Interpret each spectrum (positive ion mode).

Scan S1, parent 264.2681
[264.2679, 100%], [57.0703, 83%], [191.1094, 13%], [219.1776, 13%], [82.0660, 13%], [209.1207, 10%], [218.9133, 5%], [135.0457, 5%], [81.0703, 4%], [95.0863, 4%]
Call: Composition C18H34N+; not identified further. A better scan would help confirm this. Confidence 0.94. Observed at 4.8 min.

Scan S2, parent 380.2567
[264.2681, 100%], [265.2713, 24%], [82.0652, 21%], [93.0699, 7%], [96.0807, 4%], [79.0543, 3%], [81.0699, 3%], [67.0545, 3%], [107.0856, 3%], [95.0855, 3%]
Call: Peaks explained: 96.0807 C6H10N+, 93.0699 C7H9+, 82.0652 C5H8N+. Likely the lipid SPBP 18:1;O2 (C18H38NO5P, [M+H]+). Observed at 4.8 min.

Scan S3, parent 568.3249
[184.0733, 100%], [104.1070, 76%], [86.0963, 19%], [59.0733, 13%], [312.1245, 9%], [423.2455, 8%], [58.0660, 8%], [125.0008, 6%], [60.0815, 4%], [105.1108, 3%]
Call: Assigned ions: 312.1245 C18H18NO4+, 184.0733 C5H15NO4P+, 104.1070 C5H14NO+, 86.0963 C5H12N+. Tentatively the lipid PC 18:1;O2 (C26H50NO10P, [M+H]+). Confidence 0.65. Observed at 4.8 min.

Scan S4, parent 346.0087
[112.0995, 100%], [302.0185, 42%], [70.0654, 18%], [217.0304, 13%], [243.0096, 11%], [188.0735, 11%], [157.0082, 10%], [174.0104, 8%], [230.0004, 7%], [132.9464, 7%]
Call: Likely metal adduct ion. Confidence 0.58. Observed at 4.8 min.

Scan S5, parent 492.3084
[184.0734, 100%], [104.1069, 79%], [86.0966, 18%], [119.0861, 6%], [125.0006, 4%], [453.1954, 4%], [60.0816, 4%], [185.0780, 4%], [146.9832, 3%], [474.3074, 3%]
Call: Peaks explained: 184.0734 C5H15NO4P+, 104.1069 C5H14NO+. Tentatively the lipid LPC 16:2 (C24H46NO7P, [M+H]+). Confidence 0.65. Observed at 4.8 min.

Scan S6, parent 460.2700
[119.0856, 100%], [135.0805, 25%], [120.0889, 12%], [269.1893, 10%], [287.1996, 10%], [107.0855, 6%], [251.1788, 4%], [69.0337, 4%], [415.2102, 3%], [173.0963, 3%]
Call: Ion formula probably C26H38NO6+. A better scan would help confirm this. Confidence 0.75. Observed at 4.8 min.

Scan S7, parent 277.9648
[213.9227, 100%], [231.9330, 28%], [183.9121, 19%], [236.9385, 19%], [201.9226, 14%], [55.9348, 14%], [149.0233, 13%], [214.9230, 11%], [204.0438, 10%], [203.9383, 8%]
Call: Likely inorganic or metal-containing ion. Confidence 0.80. Observed at 4.7 min.

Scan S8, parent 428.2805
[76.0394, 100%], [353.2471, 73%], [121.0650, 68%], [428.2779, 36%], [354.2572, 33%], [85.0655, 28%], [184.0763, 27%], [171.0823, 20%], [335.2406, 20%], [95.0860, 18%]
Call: Losses from the precursor: C2H5NO2 to 353.2471. Assigned ions: 353.2471 C24H33O2+, 121.0650 C8H9O+, 85.0655 C5H9O+, 76.0394 C2H6NO2+. C26H38NO4+; most likely C26H37NO4 as [M+H]+. No structure assigned. Confidence 0.75. Observed at 4.8 min.
Ranked candidates: 0.11 CC(CCC(=O)NCC(=O)O)C1CCC2C3CCC4=CC(=O)C=CC4(C)C3CCC12C as [M+H]+ (in silico); 0.05 CC(CCC(=O)NCC(=O)O)C1CCC2C3C(O)CC4=CC(=O)CCC4(C)C3CCC12C as [M+H-H2O]+; 0.84 not listed

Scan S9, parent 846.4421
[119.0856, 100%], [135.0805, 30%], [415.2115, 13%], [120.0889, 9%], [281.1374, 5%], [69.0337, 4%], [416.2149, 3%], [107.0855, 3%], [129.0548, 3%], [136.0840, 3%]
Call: Ion formula probably C48H64NO12+. This ion alone may not settle the call. Confidence 0.69. Observed at 4.8 min.

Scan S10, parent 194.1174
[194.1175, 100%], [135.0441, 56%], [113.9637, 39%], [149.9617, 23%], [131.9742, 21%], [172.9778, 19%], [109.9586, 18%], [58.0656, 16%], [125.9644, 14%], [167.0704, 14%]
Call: Losses from the precursor: C3H9N to 135.0441. Main product ions: 135.0441 C8H7O2+, 58.0656 C3H8N+. Composition C11H16NO2+; not identified further. Observed at 4.7 min.

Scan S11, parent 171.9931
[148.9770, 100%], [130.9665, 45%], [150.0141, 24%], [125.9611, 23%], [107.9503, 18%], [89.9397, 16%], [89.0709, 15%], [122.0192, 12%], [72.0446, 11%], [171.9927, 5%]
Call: Likely inorganic or metal-containing ion. Confidence 0.80. Observed at 4.7 min.

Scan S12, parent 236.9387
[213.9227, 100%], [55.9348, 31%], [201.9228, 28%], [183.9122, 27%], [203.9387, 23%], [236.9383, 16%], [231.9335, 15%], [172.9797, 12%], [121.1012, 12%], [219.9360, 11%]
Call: Likely inorganic or metal-containing ion. Confidence 0.80. Observed at 4.7 min.

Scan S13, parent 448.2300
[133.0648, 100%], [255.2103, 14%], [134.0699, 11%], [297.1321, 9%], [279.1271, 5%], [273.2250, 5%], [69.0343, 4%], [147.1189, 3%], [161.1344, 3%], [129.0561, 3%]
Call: Ion formula probably C24H34NO7+. A better scan would help confirm this. Confidence 0.75. Observed at 4.7 min.

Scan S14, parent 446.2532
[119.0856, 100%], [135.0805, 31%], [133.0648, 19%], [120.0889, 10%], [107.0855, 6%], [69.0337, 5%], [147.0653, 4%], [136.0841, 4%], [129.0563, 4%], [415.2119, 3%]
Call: Peaks explained: 135.0805 C9H11O+, 133.0648 C9H9O+, 119.0856 C9H11+, 107.0855 C8H11+. C25H36NO6+; most likely C25H32O6 as [M+NH4]+. No structure assigned. Confidence 0.89. Observed at 4.8 min.
Ranked candidates for C25H32O6 [M+NH4]+: 0.13 Cc1ccc(C2OC(C(O)CO)C3OC(c4ccc(C)c(C)c4)OC(C)C3O2)cc1C; 0.09 Cc1ccc(C2OC3COC(c4ccc(C(C)C)cc4)OC3C(C(O)CO)O2)cc1C; 0.05 Cc1ccc(C2OCC3OC(c4ccc(C(C)C)cc4)OC(C(O)CO)C3O2)cc1C; 0.73 not listed

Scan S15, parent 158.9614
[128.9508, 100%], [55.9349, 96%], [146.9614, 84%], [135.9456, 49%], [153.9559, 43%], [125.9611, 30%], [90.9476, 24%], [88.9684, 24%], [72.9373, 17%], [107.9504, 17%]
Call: Likely inorganic or metal-containing ion. Confidence 0.80. Observed at 4.8 min.

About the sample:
Organism: Homo sapiens
Acquired on: Q Exactive
Preparation in this study: C18 reversed-phase UHPLC on a Thermo Q Exactive, positive polarity LC-MS/MS acquisition.
Sample: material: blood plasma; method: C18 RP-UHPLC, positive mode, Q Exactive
Title: ONR HumanStudy
Tags: Sleep
